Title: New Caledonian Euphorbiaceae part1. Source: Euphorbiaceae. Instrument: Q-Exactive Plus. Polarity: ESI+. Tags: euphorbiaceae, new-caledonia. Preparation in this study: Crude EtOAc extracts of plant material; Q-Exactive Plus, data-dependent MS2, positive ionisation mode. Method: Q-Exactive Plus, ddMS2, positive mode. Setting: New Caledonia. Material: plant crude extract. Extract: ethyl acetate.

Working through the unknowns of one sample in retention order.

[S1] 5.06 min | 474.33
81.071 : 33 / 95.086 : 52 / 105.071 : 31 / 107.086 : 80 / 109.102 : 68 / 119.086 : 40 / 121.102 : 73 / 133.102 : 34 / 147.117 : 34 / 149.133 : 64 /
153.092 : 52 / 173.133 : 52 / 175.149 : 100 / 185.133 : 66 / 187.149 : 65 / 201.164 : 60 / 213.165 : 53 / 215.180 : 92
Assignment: Ion formula C29H45O5+; adduct and structure open. What was isolated is the M+1 isotope of that ion.

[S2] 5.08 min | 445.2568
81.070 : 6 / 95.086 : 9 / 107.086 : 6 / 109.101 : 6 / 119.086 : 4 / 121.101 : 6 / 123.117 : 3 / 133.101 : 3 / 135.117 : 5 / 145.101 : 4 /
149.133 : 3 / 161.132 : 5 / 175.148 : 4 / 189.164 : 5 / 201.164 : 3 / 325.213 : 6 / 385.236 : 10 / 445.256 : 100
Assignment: Fragments with one fitting formula: 119.086 C9H11+, 109.101 C8H13+, 107.086 C8H11+, 95.086 C7H11+, 81.070 C6H9+. No formula scored well. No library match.

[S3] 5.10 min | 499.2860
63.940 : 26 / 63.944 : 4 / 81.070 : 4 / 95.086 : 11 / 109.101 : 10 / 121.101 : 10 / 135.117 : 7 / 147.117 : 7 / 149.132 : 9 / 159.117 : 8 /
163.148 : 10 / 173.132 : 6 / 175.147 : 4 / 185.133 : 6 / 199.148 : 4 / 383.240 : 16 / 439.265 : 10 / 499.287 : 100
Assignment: Fragments with one fitting formula: 173.132 C13H17+, 163.148 C12H19+, 109.101 C8H13+, 95.086 C7H11+, 81.070 C6H9+. No formula scored well. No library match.

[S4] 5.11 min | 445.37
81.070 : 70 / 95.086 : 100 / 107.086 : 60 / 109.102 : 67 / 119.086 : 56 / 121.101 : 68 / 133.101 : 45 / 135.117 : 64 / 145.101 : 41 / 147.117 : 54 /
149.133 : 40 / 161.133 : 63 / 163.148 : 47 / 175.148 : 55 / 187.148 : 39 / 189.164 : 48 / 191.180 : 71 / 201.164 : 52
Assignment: Fragments with one fitting formula: 163.148 C12H19+, 119.086 C9H11+, 109.102 C8H13+, 107.086 C8H11+, 95.086 C7H11+, 81.070 C6H9+. No formula scored well. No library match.

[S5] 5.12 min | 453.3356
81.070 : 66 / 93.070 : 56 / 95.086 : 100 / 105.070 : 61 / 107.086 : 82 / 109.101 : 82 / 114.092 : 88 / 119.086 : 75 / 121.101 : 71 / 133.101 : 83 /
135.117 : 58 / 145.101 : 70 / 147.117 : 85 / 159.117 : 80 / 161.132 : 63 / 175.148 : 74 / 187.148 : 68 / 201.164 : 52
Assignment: Fragments with one fitting formula: 119.086 C9H11+, 114.092 C6H12NO+, 109.101 C8H13+, 107.086 C8H11+, 105.070 C8H9+, 95.086 C7H11+, 93.070 C7H9+, 81.070 C6H9+. No formula scored well. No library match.

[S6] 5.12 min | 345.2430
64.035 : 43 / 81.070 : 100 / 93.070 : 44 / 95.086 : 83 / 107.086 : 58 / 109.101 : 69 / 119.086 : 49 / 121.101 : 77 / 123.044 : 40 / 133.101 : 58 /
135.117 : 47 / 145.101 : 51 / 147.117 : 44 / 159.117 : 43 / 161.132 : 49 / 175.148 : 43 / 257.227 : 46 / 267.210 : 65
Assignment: Fragments with one fitting formula: 123.044 C7H7O2+, 119.086 C9H11+, 109.101 C8H13+, 107.086 C8H11+, 95.086 C7H11+, 93.070 C7H9+, 81.070 C6H9+. No formula scored well. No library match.

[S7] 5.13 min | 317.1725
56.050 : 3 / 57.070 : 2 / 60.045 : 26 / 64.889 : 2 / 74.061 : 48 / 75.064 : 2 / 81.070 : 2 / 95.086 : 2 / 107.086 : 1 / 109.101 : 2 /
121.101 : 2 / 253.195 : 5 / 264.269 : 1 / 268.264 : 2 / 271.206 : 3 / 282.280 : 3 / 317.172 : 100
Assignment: Fragments with one fitting formula: 74.061 C3H8NO+, 60.045 C2H6NO+, 56.050 C3H6N+. No formula scored well. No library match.

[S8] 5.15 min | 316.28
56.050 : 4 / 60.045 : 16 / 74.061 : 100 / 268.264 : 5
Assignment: Fragments with one fitting formula: 74.061 C3H8NO+, 60.045 C2H6NO+. No formula scored well. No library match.

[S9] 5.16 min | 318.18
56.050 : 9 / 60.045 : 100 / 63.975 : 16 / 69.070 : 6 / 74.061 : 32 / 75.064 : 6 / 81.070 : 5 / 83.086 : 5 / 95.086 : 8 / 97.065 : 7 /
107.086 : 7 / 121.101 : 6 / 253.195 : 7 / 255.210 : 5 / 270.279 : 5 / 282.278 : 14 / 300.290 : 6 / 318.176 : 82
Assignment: Fragments with one fitting formula: 107.086 C8H11+, 97.065 C6H9O+, 95.086 C7H11+, 83.086 C6H11+, 81.070 C6H9+, 74.061 C3H8NO+, 69.070 C5H9+, 60.045 C2H6NO+, 56.050 C3H6N+. No formula scored well. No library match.

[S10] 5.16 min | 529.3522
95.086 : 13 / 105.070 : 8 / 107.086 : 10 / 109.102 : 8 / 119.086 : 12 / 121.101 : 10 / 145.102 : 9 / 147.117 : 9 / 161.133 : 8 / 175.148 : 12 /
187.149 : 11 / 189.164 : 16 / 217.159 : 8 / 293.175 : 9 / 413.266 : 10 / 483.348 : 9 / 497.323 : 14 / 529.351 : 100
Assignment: Fragments with one fitting formula: 119.086 C9H11+, 109.102 C8H13+, 107.086 C8H11+, 105.070 C8H9+, 95.086 C7H11+. No formula scored well. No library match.

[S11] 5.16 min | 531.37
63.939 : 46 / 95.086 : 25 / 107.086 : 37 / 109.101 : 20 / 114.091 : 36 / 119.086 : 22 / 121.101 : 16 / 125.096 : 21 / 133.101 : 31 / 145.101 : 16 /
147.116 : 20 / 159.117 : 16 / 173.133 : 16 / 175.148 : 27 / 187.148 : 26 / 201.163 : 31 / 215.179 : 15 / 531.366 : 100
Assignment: Fragments with one fitting formula: 173.133 C13H17+, 119.086 C9H11+, 109.101 C8H13+, 107.086 C8H11+, 95.086 C7H11+. No formula scored well. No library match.

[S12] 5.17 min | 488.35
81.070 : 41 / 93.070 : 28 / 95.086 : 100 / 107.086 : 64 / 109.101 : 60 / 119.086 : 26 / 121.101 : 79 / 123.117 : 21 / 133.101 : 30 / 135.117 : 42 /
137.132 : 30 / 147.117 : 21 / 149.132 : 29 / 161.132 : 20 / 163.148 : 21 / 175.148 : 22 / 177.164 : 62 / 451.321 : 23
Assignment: Fragments with one fitting formula: 163.148 C12H19+, 137.132 C10H17+, 119.086 C9H11+, 109.101 C8H13+, 107.086 C8H11+, 95.086 C7H11+, 93.070 C7H9+, 81.070 C6H9+. No formula scored well. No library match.

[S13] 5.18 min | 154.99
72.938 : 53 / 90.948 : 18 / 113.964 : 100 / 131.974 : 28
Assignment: Reads as inorganic or metal-containing ion.

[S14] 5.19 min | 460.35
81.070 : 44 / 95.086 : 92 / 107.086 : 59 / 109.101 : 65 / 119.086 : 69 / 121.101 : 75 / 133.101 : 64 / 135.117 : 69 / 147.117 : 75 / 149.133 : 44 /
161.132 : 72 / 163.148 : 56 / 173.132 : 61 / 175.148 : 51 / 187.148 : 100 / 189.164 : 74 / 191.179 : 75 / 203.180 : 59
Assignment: Likely formula C29H46O4 ([M+H]+, ion C29H47O4+). Class: Prenol lipids. What was isolated is the M+1 isotope of that ion.

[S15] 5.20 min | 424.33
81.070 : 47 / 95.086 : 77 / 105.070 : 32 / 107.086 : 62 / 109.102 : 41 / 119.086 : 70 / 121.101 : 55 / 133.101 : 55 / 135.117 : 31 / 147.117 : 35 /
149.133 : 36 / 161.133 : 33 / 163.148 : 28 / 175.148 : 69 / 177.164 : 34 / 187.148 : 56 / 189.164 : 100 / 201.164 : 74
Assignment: Fragments with one fitting formula: 163.148 C12H19+, 119.086 C9H11+, 109.102 C8H13+, 107.086 C8H11+, 105.070 C8H9+, 95.086 C7H11+, 81.070 C6H9+. No formula scored well. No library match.

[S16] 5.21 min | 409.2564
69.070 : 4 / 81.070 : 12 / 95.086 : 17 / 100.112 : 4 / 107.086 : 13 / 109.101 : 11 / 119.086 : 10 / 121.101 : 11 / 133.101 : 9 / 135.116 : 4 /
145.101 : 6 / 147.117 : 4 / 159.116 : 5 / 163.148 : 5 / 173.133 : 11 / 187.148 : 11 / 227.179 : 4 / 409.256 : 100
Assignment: Fragments with one fitting formula: 173.133 C13H17+, 163.148 C12H19+, 119.086 C9H11+, 109.101 C8H13+, 107.086 C8H11+, 100.112 C6H14N+, 95.086 C7H11+, 81.070 C6H9+, 69.070 C5H9+. No formula scored well. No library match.

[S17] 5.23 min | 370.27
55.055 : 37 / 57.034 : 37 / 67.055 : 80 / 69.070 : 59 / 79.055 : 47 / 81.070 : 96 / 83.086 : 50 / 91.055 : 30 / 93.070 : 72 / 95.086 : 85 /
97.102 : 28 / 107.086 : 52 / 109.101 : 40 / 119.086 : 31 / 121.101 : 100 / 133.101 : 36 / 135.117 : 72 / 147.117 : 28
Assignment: Fragments with one fitting formula: 119.086 C9H11+, 109.101 C8H13+, 107.086 C8H11+, 97.102 C7H13+, 95.086 C7H11+, 93.070 C7H9+, 91.055 C7H7+, 83.086 C6H11+, 81.070 C6H9+, 79.055 C6H7+, 69.070 C5H9+, 67.055 C5H7+, 57.034 C3H5O+, 55.055 C4H7+. Possible markers: 91.055 (benzyl or tropylium). No formula scored well. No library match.

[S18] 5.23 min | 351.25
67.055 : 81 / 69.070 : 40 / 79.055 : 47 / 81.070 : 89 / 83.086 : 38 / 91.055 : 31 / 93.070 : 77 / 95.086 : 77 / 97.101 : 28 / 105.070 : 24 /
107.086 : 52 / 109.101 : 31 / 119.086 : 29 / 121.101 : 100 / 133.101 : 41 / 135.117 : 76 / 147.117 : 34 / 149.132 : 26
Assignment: Fragments with one fitting formula: 119.086 C9H11+, 109.101 C8H13+, 107.086 C8H11+, 105.070 C8H9+, 97.101 C7H13+, 95.086 C7H11+, 93.070 C7H9+, 91.055 C7H7+, 83.086 C6H11+, 81.070 C6H9+, 79.055 C6H7+, 69.070 C5H9+, 67.055 C5H7+. Possible markers: 91.055 (benzyl or tropylium). No formula scored well. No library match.

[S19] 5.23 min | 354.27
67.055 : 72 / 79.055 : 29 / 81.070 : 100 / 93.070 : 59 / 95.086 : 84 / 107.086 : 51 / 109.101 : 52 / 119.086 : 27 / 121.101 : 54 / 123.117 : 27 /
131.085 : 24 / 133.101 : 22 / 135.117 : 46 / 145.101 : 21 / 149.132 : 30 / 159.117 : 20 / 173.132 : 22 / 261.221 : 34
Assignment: Fragments with one fitting formula: 131.085 C10H11+, 119.086 C9H11+, 109.101 C8H13+, 107.086 C8H11+, 95.086 C7H11+, 93.070 C7H9+, 81.070 C6H9+, 79.055 C6H7+, 67.055 C5H7+. No formula scored well. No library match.

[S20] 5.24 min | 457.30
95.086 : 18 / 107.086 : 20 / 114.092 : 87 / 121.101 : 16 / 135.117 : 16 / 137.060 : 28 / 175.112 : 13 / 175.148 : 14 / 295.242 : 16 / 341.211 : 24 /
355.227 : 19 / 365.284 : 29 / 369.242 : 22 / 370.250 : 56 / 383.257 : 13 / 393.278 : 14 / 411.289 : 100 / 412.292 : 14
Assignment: Fragments with one fitting formula: 114.092 C6H12NO+, 107.086 C8H11+, 95.086 C7H11+. No formula scored well. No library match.

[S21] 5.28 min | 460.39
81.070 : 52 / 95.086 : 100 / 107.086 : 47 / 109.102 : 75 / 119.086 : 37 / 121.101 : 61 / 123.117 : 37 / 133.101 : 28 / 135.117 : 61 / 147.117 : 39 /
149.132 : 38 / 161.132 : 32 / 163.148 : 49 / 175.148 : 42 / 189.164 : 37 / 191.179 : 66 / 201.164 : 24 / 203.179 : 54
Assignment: Fragments with one fitting formula: 163.148 C12H19+, 119.086 C9H11+, 109.102 C8H13+, 107.086 C8H11+, 95.086 C7H11+, 81.070 C6H9+. No formula scored well. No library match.

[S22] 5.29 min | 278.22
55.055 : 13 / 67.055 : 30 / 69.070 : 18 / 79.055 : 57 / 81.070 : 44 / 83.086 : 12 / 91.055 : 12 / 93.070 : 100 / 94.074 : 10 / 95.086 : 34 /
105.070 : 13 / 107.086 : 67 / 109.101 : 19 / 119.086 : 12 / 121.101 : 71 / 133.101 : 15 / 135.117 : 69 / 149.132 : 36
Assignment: Ion formula C18H29O2+; adduct and structure open. Class: Fatty Acyls. What was isolated is the M+1 isotope of that ion.

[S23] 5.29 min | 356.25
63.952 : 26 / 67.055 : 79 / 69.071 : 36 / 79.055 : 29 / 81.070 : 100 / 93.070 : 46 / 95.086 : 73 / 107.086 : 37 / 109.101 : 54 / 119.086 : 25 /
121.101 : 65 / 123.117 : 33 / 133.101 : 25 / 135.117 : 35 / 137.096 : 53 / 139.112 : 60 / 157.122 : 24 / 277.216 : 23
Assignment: Fragments with one fitting formula: 119.086 C9H11+, 109.101 C8H13+, 107.086 C8H11+, 95.086 C7H11+, 93.070 C7H9+, 81.070 C6H9+, 79.055 C6H7+, 69.071 C5H9+, 67.055 C5H7+. No formula scored well. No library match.

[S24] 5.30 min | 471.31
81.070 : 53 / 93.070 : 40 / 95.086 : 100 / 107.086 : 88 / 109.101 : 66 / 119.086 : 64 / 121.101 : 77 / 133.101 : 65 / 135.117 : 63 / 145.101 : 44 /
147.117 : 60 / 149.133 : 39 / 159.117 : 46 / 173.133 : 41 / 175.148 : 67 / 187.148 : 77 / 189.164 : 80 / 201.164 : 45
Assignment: Fragments with one fitting formula: 173.133 C13H17+, 119.086 C9H11+, 109.101 C8H13+, 107.086 C8H11+, 95.086 C7H11+, 93.070 C7H9+, 81.070 C6H9+. No formula scored well. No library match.

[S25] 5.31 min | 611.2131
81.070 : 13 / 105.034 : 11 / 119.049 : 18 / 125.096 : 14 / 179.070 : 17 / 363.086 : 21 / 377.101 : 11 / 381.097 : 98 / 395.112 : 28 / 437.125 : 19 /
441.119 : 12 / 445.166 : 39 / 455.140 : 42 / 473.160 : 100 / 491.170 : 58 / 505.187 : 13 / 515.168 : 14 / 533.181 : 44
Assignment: Fragments with one fitting formula: 125.096 C8H13O+, 81.070 C6H9+. No formula scored well. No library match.
